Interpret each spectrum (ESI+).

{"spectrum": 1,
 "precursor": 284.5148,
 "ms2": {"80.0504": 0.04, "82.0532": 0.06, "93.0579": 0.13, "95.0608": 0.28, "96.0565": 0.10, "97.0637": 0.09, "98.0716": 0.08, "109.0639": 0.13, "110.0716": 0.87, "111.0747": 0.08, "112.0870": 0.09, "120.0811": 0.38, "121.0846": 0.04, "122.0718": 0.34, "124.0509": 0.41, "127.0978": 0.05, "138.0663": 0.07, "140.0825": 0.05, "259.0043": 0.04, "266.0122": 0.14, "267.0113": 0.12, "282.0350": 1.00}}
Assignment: Formula: undetermined. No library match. It comes off at 299 s.

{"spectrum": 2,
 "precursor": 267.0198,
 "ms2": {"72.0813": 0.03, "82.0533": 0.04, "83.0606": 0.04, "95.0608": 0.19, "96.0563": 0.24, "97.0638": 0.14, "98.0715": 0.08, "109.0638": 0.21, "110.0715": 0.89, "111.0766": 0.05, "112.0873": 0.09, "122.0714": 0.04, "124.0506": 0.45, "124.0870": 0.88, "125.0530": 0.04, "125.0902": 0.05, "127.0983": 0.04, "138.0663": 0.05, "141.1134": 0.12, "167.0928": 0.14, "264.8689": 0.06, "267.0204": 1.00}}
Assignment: By mass alone: 124.0506 C5H6N3O+. Formula: undetermined. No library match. It comes off at 300 s.

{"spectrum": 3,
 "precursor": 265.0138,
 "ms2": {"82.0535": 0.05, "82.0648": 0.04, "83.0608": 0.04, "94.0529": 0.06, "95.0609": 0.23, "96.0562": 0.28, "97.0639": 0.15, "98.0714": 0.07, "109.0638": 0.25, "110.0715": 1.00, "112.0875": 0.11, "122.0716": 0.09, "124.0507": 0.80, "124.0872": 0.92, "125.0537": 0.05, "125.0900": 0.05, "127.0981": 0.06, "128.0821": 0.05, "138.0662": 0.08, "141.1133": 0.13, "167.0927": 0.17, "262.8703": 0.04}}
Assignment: Formula: undetermined. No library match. It comes off at 301 s.

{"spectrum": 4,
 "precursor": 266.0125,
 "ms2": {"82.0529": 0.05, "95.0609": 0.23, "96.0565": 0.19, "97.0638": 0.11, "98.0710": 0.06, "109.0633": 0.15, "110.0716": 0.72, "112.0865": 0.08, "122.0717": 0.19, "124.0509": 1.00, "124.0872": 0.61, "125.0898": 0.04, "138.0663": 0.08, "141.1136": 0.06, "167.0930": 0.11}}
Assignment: Formula: undetermined. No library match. It comes off at 304 s.

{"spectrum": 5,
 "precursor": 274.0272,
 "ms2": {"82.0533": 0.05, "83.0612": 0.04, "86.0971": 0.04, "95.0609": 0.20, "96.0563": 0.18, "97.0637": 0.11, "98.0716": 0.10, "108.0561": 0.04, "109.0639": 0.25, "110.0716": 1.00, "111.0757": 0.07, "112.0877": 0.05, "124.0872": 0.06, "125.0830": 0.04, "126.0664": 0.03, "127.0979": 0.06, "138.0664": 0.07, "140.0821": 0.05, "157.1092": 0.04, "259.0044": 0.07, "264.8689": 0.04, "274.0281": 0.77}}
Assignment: Formula: undetermined. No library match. It comes off at 305 s.

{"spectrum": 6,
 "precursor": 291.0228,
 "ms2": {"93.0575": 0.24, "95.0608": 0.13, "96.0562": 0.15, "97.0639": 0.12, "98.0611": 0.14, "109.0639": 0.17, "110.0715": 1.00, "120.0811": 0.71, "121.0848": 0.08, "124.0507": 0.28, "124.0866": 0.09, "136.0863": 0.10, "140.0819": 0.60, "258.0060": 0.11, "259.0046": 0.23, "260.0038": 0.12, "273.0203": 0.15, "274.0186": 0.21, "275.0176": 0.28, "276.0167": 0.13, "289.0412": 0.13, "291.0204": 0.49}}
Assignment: Formula: undetermined. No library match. It comes off at 310 s.

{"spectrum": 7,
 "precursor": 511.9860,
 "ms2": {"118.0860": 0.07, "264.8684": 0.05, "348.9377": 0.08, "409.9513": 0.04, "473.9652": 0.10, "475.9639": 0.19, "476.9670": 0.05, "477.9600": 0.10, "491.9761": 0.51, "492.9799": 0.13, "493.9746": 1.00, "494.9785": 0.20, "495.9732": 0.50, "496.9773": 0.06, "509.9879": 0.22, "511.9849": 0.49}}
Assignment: Likely inorganic or metal-containing ion. It comes off at 314 s.

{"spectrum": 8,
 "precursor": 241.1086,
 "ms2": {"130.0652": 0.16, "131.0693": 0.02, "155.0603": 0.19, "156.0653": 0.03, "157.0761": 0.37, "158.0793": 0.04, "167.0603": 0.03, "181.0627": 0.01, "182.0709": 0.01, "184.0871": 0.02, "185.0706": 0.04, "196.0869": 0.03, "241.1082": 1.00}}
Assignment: C13H13N4O+; most likely C13H12N4O as [M+H]+. No structure assigned. It comes off at 317 s.
Assigned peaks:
130.0652 C9H8N+
155.0603 C10H7N2+ loss of C3H6N2O
157.0761 C10H9N2+ loss of C3H4N2O
167.0603 C11H7N2+ loss of C2H6N2O
184.0871 C11H10N3+ loss of C2H3NO
185.0706 C11H9N2O+ loss of C2H4N2
196.0869 C12H10N3+ loss of CH3NO
241.1082 C13H13N4O+ precursor
Candidates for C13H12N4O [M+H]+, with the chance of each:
CN1C(=N)NC(=Cc2c[nH]c3ccccc23)C1=O, p=0.25
CNc1nc(O)c(C=C2C=Nc3ccccc32)[nH]1, p=0.19
5-isoquinolin-4-yl-2-methyliminoimidazolidin-4-one, CN=C1NC(=O)C(c2cncc3ccccc23)N1, p=0.07
CN1C(=N)NC(=O)C1=Cc1c[nH]c2ccccc12, p=0.05
none of these, p=0.44

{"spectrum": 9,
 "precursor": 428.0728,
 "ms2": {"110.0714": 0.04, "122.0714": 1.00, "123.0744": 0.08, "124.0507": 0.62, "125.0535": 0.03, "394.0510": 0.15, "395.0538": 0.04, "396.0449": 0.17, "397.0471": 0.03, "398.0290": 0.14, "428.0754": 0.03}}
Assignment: By mass alone: 124.0507 C5H6N3O+, 122.0714 C6H8N3+. Formula: undetermined. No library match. It comes off at 318 s.

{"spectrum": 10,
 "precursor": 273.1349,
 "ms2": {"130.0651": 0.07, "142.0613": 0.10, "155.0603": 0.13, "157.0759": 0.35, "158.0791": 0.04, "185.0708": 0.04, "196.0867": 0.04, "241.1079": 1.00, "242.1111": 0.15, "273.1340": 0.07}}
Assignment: Best ion formula, uncertain: C14H17N4O2+. This ion alone may not settle the call. It comes off at 321 s.
Assigned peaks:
130.0651 C9H8N+
142.0613 C5H8N3O2+
155.0603 C10H7N2+
157.0759 C10H9N2+
185.0708 C11H9N2O+ loss of C3H8N2O
196.0867 C12H10N3+ loss of C2H7NO2
241.1079 C13H13N4O+ loss of CH4O
273.1340 C14H17N4O2+ precursor

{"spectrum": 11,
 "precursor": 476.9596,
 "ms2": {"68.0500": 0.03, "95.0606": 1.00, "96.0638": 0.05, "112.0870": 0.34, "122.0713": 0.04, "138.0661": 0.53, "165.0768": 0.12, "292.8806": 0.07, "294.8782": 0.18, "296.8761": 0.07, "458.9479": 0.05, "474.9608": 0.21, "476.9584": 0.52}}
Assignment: By mass alone: 138.0661 C6H8N3O+, 112.0870 C5H10N3+, 95.0606 C5H7N2+. Formula: undetermined. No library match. It comes off at 321 s.

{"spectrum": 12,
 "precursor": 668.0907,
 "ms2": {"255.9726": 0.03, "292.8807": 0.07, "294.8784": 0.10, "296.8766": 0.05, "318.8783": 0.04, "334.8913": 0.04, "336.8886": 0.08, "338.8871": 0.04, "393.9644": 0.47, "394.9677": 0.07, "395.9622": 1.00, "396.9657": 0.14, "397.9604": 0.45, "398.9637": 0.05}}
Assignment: Likely inorganic or metal-containing ion. It comes off at 321 s.

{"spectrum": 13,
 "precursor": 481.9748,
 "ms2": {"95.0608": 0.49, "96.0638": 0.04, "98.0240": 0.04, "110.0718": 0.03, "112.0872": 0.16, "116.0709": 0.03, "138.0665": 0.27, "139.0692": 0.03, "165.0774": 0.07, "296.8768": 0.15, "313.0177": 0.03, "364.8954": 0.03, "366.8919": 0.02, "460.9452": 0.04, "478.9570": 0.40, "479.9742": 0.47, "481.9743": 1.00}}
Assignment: By mass alone: 138.0665 C6H8N3O+, 116.0709 C5H10NO2+, 112.0872 C5H10N3+, 98.0240 C4H4NO2+, 95.0608 C5H7N2+. Formula: undetermined. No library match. It comes off at 326 s.

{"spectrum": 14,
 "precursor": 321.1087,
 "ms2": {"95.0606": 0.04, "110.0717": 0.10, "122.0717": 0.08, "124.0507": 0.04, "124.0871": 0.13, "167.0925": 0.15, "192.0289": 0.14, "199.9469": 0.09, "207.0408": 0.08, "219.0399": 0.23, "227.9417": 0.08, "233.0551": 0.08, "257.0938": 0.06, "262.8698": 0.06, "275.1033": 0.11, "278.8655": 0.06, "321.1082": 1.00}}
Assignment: Precursor loses CH2O2 to 275.1033, CH2O2 + H2O to 257.0938. By mass alone: 167.0925 C7H11N4O+, 124.0871 C6H10N3+, 124.0507 C5H6N3O+, 122.0717 C6H8N3+, 110.0717 C5H8N3+, 95.0606 C5H7N2+. Often a marker: 110.0717 (histidine immonium); isomers are possible. Formula: undetermined. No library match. It comes off at 328 s.

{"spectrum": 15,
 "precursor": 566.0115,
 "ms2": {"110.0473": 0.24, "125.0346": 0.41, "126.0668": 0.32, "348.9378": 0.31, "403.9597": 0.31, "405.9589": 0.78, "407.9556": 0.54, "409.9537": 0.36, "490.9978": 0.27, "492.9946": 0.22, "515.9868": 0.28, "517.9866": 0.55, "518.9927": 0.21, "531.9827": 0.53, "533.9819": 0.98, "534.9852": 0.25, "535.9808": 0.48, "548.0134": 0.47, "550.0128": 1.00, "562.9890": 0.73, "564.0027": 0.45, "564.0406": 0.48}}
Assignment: Precursor loses C6H10O5 to 403.9597. By mass alone: 125.0346 C5H5N2O2+. Formula: undetermined. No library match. It comes off at 328 s.

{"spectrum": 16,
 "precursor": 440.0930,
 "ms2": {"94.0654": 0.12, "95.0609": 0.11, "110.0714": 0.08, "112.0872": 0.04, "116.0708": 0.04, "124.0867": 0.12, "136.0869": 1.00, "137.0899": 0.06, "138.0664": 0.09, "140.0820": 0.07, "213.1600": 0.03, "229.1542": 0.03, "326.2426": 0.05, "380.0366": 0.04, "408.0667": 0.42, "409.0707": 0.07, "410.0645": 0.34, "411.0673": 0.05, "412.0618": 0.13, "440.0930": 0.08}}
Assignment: Precursor loses C2H4 to 412.0618, CH4O to 408.0667. By mass alone: 140.0820 C6H10N3O+, 138.0664 C6H8N3O+, 136.0869 C7H10N3+, 124.0867 C6H10N3+, 110.0714 C5H8N3+, 95.0609 C5H7N2+, 94.0654 C6H8N+. Formula: undetermined. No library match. It comes off at 328 s.

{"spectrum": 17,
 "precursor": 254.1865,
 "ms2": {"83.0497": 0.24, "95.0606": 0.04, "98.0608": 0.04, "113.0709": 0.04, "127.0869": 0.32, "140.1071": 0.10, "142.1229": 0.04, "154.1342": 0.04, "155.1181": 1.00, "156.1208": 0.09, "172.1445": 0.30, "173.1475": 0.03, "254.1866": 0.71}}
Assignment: By mass alone: 172.1445 C8H18N3O+, 155.1181 C8H15N2O+, 140.1071 C8H14NO+, 127.0869 C6H11N2O+. Candidate ion formulas, none certain: C13H24N3O2+ 0.26. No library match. It comes off at 329 s.

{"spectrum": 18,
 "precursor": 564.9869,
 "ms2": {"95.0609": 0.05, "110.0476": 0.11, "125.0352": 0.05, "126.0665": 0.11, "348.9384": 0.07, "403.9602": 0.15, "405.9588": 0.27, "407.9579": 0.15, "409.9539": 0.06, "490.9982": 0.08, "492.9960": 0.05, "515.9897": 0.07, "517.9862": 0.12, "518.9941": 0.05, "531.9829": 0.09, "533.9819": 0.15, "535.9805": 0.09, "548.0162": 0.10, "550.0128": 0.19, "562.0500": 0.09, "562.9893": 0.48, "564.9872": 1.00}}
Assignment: By mass alone: 126.0665 C5H8N3O+, 95.0609 C5H7N2+. Formula: undetermined. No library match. It comes off at 329 s.

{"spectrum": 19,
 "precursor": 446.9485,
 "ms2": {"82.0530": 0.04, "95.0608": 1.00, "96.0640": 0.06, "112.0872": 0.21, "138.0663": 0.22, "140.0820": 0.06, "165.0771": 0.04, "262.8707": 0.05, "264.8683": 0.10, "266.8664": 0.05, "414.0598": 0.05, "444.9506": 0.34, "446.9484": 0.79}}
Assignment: By mass alone: 140.0820 C6H10N3O+, 138.0663 C6H8N3O+, 112.0872 C5H10N3+, 95.0608 C5H7N2+. Formula: undetermined. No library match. It comes off at 331 s.

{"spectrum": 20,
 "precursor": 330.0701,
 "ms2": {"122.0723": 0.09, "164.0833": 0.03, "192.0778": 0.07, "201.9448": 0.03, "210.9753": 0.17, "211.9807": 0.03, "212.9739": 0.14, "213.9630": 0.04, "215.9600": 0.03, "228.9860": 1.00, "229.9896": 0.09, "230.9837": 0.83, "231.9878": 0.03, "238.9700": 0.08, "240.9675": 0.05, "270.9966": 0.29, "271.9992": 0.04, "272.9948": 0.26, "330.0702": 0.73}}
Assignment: Likely inorganic or metal-containing ion. It comes off at 331 s.

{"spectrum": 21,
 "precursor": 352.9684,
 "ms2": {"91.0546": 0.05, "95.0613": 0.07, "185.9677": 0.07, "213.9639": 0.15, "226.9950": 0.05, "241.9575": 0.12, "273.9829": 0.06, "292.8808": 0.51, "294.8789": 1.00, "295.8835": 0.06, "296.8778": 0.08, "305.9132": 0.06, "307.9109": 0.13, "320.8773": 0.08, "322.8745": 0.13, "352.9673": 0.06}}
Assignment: Likely inorganic or metal-containing ion. It comes off at 334 s.

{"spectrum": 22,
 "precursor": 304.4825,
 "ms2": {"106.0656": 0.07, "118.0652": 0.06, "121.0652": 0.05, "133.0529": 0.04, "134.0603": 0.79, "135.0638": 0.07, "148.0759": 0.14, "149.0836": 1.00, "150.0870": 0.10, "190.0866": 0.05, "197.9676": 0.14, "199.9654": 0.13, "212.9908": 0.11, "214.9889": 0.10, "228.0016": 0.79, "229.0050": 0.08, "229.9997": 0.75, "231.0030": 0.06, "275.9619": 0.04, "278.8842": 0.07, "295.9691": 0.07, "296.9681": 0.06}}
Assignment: Formula: undetermined. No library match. It comes off at 334 s.

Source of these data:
Source: Pseudoceratina (sponge)
Preparation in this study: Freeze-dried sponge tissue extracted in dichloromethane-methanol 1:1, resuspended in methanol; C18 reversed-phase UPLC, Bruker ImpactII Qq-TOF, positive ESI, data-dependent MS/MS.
Sample: extract: dichloromethane-methanol (1:1); material: frozen sponge tissue; method: C18 reversed phase, positive ESI, Bruker ImpactII Qq-TOF
Title: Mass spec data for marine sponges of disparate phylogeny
Keywords: Marine sponge, Natural products
